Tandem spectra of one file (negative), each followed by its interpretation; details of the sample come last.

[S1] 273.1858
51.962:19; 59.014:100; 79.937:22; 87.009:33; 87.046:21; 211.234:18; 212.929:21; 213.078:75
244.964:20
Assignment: No annotation. The spectrum may be mixed. Retention 2.7 min. Energy setting: 30.

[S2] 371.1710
59.014:100 [C2H3O2-]; 82.058:30; 87.009:59 [C3H3O3-]
Assignment: Ion formula probably C18H27O8-. The spectrum may be mixed. Retention 2.6 min. Energy setting: 30.

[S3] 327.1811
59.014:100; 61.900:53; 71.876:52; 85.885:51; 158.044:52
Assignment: Ion formula probably C17H27O6-. This scan alone may not settle the call. The spectrum may be mixed. Retention 2.7 min. Energy setting: 30.

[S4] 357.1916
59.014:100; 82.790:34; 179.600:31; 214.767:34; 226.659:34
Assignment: Composition C18H29O7-; not identified further. This scan alone may not settle the call. Some main peaks are unassigned, so the spectrum may be mixed. The spectrum may be mixed. Retention 2.7 min. Energy setting: 30.

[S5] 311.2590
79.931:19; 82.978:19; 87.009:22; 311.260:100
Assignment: Composition C19H35O3-; not identified further. The spectrum may be mixed. Retention 2.7 min. Energy setting: 30.

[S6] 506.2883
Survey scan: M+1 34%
61.988:41; 87.009:15 [C3H3O3-]; 94.006:15; 223.761:14; 271.266:13; 281.249:100 [C18H33O2-]; 282.254:13; 325.878:13
466.330:13
Assignment: Ion formula probably C24H45NO8P-. Likely class: Glycerophospholipids. This scan alone may not settle the call. Retention 2.7 min. Energy setting: 30.

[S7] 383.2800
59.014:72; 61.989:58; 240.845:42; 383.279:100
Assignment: Ion formula probably C22H39O5-. This scan alone may not settle the call. The spectrum may be mixed. Retention 2.7 min. Energy setting: 30.

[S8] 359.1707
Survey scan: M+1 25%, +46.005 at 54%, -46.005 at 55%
59.014:100 [C2H3O2-]; 81.403:12; 88.361:11; 121.685:12; 133.740:13; 242.226:11
Assignment: Composition C17H27O8-; not identified further. This scan alone may not settle the call. Retention 2.7 min. Energy setting: 30.

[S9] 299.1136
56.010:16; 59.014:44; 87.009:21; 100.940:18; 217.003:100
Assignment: Ion formula probably C14H19O7-. This ion alone may not settle the call. The spectrum may be mixed. Retention 2.7 min. Energy setting: 30.

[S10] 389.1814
59.014:100 [C2H3O2-]; 62.788:8; 63.548:9; 64.487:9; 150.736:8; 216.387:9; 244.661:8; 337.610:10
Assignment: Composition C18H29O9-; not identified further. This scan alone may not settle the call. The spectrum may be mixed. Retention 2.6 min. Energy setting: 30.

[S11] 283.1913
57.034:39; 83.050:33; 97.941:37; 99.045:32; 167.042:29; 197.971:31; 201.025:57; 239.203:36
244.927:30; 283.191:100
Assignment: Ion formula probably C16H27O4-. The spectrum may be mixed. Retention 2.7 min. Energy setting: 30.

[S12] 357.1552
50.597:26; 55.872:25; 59.014:100 [C2H3O2-]; 63.138:29; 67.582:29; 73.030:25 [C3H5O2-]; 85.393:26; 87.009:46 [C3H3O3-]
95.722:25
Assignment: Composition C17H25O8-; not identified further. The spectrum may be mixed. Retention 2.7 min. Energy setting: 30.

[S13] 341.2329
59.011:16; 59.014:100 [C2H3O2-]; 78.515:13; 116.422:16; 141.773:14; 237.329:15; 341.232:31 [precursor]
Assignment: Composition C19H33O5-; not identified further. This scan alone may not settle the call. The spectrum may be mixed. Retention 2.6 min. Energy setting: 30.

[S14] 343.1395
59.014:100 [C2H3O2-]; 60.017:4
Assignment: Ion formula probably C16H23O8-. This scan alone may not settle the call. The spectrum may be mixed. Retention 2.7 min. Energy setting: 30.

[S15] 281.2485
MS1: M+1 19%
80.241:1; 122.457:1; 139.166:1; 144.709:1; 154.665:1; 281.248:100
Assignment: Ion formula probably C18H33O2-. This scan alone may not settle the call. Retention 2.6 min. Energy setting: 30.

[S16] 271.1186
59.014:67 [C2H3O2-]; 71.050:36 [C4H7O-]; 87.009:38 [C3H3O3-]; 191.836:28; 215.261:33; 271.120:100 [precursor]
Assignment: Ion formula probably C13H19O6-. The spectrum may be mixed. Retention 2.6 min. Energy setting: 30.

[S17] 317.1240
55.048:12; 57.034:20 [C3H5O-]; 59.014:100 [C2H3O2-]; 73.003:12; 87.009:29 [C3H3O3-]; 95.050:16 [C6H7O-]; 99.045:50 [C5H7O2-]; 113.061:12 [C6H9O2-]
117.114:11; 130.048:12; 234.978:15; 235.975:17
Assignment: Composition C14H21O8-; not identified further. This scan alone may not settle the call. The spectrum may be mixed. Retention 2.6 min. Energy setting: 30.

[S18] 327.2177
54.484:47; 59.014:100 [C2H3O2-]; 68.730:43
Assignment: Ion formula probably C18H31O5-. This scan alone may not settle the call. The spectrum may be mixed. Retention 2.6 min. Energy setting: 30.

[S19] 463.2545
61.988:4; 214.048:3; 267.233:100 [C17H31O2-]
Assignment: Ion formula probably C22H39O10-. This ion alone may not settle the call. The spectrum may be mixed. Retention 2.7 min. Energy setting: 30.

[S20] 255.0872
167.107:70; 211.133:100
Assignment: Ion formula probably C12H15O6-. This scan alone may not settle the call. The spectrum may be mixed. Retention 2.6 min. Energy setting: 30.

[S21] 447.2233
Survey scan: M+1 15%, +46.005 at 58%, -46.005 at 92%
59.014:100 [C2H3O2-]; 87.009:37 [C3H3O3-]; 112.036:40; 282.908:32; 314.993:31
Assignment: Composition C21H35O10-; not identified further. This scan alone may not settle the call. Retention 2.6 min. Energy setting: 30.

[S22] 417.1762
56.916:15; 59.014:100 [C2H3O2-]; 87.009:20 [C3H3O3-]; 115.976:13; 135.905:17; 293.168:16; 390.423:14
Assignment: Ion formula probably C19H29O10-. The spectrum may be mixed. Retention 2.6 min. Energy setting: 30.

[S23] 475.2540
59.014:76 [C2H3O2-]; 97.066:31 [C6H9O-]; 279.234:100 [C18H31O2-]; 344.730:19
Assignment: Ion formula probably C23H39O10-. This scan alone may not settle the call. The spectrum may be mixed. Retention 2.7 min. Energy setting: 30.

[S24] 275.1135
59.014:100 [C2H3O2-]; 87.009:49 [C3H3O3-]; 99.045:66 [C5H7O2-]; 127.076:52 [C7H11O2-]; 140.167:45; 143.072:79 [C7H11O3-]
Assignment: Ion formula probably C12H19O7-. The spectrum may be mixed. Retention 2.6 min. Energy setting: 30.

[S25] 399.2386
56.593:27; 59.014:100 [C2H3O2-]; 80.246:26
Assignment: Composition C21H35O7-; not identified further. This scan alone may not settle the call. The spectrum may be mixed. Retention 2.6 min. Energy setting: 30.

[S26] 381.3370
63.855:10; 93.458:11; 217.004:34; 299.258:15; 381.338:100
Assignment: Ion formula probably C24H45O3-. This scan alone may not settle the call. The spectrum may be mixed. Retention 2.6 min. Energy setting: 30.

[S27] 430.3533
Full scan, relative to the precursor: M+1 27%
59.014:100 [C2H3O2-]; 61.988:12; 96.030:10 [CH6NO4-]; 165.896:11; 169.066:11; 269.920:11; 287.991:12
Assignment: Ion formula probably C24H48NO5-. Retention 2.6 min. Energy setting: 30.

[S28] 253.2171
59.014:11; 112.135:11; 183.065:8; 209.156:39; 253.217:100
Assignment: Ion C16H29O2-, likely [M-H]- of C16H30O2; structure open. The spectrum may be mixed. Retention 2.6 min. Energy setting: 30.

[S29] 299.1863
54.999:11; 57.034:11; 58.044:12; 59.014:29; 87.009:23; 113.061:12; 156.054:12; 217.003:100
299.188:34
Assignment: Ion formula probably C16H27O5-. This scan alone may not settle the call. The spectrum may be mixed. Retention 2.7 min. Energy setting: 30.

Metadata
Source: Caenorhabditis elegans
Instrument: Thermo Orbitrap ID-X Tribrid
Preparation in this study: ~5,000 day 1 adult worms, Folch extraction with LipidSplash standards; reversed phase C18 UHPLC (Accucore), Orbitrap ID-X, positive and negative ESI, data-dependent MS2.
Time: day 1 adult
Medium: NGM plates with OP50, 51 mM NaCl
Method: negative mode lipidomics, C18
Genotype: osm-8(dr170) mutant
Material: whole worms (day 1 adults)
Title: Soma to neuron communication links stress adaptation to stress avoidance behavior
